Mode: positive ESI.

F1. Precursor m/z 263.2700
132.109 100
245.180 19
Ion formula probably C14H35N2O2+. A better scan would help confirm this. Much of the strong signal is not assigned to this ion. RT = 14.3 min

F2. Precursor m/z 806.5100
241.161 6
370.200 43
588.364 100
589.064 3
C48H69N3NaO6+; most likely C48H69N3O6 as [M+Na]+. No structure assigned. A better scan would help confirm this. RT = 14.5 min.
Candidates for C48H69N3O6 [M+Na]+, with the chance of each: Irganox 3114, CC(C)(C)c1cc(Cn2c(=O)n(Cc3cc(C(C)(C)C)c(O)c(C(C)(C)C)c3)c(=O)n(Cc3cc(C(C)(C)C)c(O)c(C(C)(C)C)c3)c2=O)cc(C(C)(C)C)c1O: 0.30; something else: 0.70

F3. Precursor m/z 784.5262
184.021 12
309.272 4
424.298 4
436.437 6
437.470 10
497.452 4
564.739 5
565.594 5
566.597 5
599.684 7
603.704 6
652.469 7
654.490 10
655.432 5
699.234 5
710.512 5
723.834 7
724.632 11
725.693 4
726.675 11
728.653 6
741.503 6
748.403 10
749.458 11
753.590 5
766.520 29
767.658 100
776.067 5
Ion formula probably C46H75NO7P+. A better scan would help confirm this. RT = 14.5 min

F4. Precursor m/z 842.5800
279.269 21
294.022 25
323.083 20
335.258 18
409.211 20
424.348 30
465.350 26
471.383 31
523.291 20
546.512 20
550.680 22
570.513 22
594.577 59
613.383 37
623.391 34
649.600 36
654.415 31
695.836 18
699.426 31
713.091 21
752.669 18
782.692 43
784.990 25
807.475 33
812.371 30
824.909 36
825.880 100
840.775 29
Ion formula probably C50H76N5O6+. This ion alone may not settle the call. RT = 14.6 min

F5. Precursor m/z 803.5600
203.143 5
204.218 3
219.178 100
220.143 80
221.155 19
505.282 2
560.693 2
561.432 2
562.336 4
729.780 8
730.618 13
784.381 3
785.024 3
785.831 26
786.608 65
Ion formula probably C48H73N4O6+. What was isolated is the M+2 isotope of that ion. RT = 14.6 min

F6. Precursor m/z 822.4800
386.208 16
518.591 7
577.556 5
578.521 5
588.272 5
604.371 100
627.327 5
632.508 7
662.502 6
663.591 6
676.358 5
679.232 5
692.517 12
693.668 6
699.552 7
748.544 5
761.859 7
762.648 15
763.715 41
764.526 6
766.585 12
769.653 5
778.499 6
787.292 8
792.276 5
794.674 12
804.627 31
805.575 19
Ion formula probably C48H69KN3O6+. This ion alone may not settle the call. RT = 14.7 min

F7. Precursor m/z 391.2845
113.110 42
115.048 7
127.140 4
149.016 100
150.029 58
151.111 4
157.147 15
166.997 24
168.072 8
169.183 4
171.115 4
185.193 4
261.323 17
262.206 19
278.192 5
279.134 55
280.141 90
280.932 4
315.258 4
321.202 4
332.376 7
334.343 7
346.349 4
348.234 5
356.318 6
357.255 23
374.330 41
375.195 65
Ion formula probably C24H39O4+. A better scan would help confirm this. Much of the strong signal is not assigned to this ion. RT = 14.7 min

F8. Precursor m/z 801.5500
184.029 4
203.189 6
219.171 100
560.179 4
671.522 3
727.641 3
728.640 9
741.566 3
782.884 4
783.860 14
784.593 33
Tentatively Irganox 3114, CC(C)(C)c1cc(Cn2c(=O)n(Cc3cc(C(C)(C)C)c(O)c(C(C)(C)C)c3)c(=O)n(Cc3cc(C(C)(C)C)c(O)c(C(C)(C)C)c3)c2=O)cc(C(C)(C)C)c1O or a related isomer (C48H69N3O6, [M+NH4]+). A better scan would help confirm this. RT = 14.8 min.
Candidates for C48H69N3O6 [M+NH4]+, with the chance of each: Irganox 3114, CC(C)(C)c1cc(Cn2c(=O)n(Cc3cc(C(C)(C)C)c(O)c(C(C)(C)C)c3)c(=O)n(Cc3cc(C(C)(C)C)c(O)c(C(C)(C)C)c3)c2=O)cc(C(C)(C)C)c1O: 0.28; something else: 0.72

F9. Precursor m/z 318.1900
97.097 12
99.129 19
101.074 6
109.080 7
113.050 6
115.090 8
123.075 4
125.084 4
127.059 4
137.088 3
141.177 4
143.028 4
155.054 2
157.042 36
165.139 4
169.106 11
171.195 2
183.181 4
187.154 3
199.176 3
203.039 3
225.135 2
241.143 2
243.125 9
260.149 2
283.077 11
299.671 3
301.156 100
Composition C15H28NO6+; not identified further. A better scan would help confirm this. Much of the strong signal is not assigned to this ion. RT = 14.9 min

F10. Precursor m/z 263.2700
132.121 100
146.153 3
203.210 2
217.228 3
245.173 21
Ion formula probably C14H35N2O2+. A better scan would help confirm this. Much of the strong signal is not assigned to this ion. RT = 14.9 min

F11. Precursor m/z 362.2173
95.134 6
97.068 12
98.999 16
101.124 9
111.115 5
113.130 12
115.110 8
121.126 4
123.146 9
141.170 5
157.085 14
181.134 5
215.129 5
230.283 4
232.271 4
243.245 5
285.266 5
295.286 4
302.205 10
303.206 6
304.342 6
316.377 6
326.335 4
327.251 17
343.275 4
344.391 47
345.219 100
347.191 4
Composition C17H32NO7+; not identified further. A better scan would help confirm this. RT = 15.1 min

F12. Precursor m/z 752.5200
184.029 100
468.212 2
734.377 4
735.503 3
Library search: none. Tentative formulas, best first: C40H76NNaO8P+ (score 0.47, explains 68%). RT = 15.1 min

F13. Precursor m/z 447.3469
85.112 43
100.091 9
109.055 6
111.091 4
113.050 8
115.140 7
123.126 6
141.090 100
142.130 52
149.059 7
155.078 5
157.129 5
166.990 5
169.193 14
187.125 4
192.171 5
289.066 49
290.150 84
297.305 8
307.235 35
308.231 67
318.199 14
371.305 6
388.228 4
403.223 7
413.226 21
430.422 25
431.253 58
Ion formula probably C28H47O4+. Much of the strong signal is not assigned to this ion. RT = 15.2 min

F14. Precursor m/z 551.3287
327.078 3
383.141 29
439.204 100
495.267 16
Fragment formulas: 495.267 C30H40O4P+, 439.204 C26H32O4P+, 383.141 C22H24O4P+. [M+H]+ of C34H47O4P; best candidate, uncertain: bis(2,4-ditert-butylphenyl) phenyl phosphate, CC(C)(C)c1ccc(OP(=O)(Oc2ccccc2)Oc2ccc(C(C)(C)C)cc2C(C)(C)C)c(C(C)(C)C)c1. RT = 15.2 min.
Candidates for C34H47O4P [M+H]+, with the chance of each: bis(2,4-ditert-butylphenyl) phenyl phosphate, CC(C)(C)c1ccc(OP(=O)(Oc2ccccc2)Oc2ccc(C(C)(C)C)cc2C(C)(C)C)c(C(C)(C)C)c1: 0.55; something else: 0.45

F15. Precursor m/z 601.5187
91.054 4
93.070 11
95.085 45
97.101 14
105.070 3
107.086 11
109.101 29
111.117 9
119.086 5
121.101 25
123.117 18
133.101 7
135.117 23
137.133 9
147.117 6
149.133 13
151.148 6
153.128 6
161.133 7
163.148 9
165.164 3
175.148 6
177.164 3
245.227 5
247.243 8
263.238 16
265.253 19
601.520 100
Fragment formulas: 109.101 C8H13+, 95.085 C7H11+. C39H69O4+; most likely C39H70O5 as [M+H-H2O]+. No structure assigned. RT = 15.3 min

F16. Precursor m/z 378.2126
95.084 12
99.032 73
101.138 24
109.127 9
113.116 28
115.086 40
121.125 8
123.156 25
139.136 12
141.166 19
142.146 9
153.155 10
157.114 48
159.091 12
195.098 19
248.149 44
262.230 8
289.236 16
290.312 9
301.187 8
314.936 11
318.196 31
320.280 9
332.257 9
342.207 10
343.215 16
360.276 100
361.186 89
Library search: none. No confident formula. Precursor loses NH3 to 361.186. Fragments with one fitting formula: 159.091 C10H11N2+, 115.086 C5H11N2O+. RT = 15.4 min

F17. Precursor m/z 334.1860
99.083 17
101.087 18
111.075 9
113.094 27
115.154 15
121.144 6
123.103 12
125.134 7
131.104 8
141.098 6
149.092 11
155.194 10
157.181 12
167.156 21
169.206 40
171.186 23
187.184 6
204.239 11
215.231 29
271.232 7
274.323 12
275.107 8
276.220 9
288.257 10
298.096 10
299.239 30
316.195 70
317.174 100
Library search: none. No confident formula. Fragments with one fitting formula: 171.186 C10H23N2+, 149.092 C5H13N2O3+. RT = 15.6 min

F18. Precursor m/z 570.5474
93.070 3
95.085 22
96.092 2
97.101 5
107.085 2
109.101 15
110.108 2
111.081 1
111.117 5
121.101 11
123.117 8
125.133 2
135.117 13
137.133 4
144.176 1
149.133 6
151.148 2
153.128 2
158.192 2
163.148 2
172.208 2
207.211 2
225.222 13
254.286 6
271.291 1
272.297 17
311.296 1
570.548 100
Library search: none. No confident formula. Fragments with one fitting formula: 149.133 C11H17+, 135.117 C10H15+, 123.117 C9H15+, 121.101 C9H13+, 111.117 C8H15+, 109.101 C8H13+, 97.101 C7H13+, 95.085 C7H11+. RT = 15.6 min

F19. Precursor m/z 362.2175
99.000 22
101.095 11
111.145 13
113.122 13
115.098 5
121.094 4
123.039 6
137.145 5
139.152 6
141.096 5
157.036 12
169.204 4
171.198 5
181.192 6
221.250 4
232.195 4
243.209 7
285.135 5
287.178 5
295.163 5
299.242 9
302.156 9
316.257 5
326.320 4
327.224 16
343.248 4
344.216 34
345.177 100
Composition C17H32NO7+; not identified further. A better scan would help confirm this. RT = 15.6 min

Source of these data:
Mass spectrometer: LTQ Velos ETD
Sample: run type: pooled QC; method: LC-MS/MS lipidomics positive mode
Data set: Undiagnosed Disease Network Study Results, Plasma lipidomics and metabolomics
